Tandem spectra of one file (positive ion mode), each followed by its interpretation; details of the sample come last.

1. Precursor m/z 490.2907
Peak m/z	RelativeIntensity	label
86.097	144	C5H12N+
104.107	281	C5H14NO+
146.982	242	C2H5NaO4P+
184.067	106
285.242	340	C17H33O3+
368.885	234
410.841	117
428.856	362
429.854	104
431.217	1000	C19H37NaO7P+
432.220	262
446.864	326
448.857	99
490.290	145	C22H46NNaO7P+ (precursor)
ID: A weak lead: LPC 14:0, C22H46NO7P, [M+Na]+. This scan alone may not settle the call. Confidence 0.55. RT 352 s.

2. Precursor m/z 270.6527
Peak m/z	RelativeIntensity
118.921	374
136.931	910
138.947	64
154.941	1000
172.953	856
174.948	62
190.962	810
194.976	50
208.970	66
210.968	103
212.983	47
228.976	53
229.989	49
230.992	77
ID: Reads as inorganic or metal-containing ion. Confidence 0.65. RT 430 s.

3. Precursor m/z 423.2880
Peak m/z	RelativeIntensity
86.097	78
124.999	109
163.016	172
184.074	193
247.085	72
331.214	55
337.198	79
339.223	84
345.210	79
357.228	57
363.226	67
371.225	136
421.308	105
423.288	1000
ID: No confident match or formula. RT 491 s.

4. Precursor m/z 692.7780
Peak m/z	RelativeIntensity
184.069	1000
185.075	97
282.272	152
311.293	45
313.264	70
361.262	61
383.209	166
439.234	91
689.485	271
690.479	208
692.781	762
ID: Reads as inorganic or metal-containing ion. This scan alone may not settle the call. Confidence 0.65. RT 591 s.

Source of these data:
Source: Mus musculus
Mass spectrometer: impact
Preparation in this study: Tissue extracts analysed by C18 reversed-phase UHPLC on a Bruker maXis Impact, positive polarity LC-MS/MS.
Treatment: GBS colonization
Material: uterus
Method: C18 RP-UHPLC positive maXis Impact
Repository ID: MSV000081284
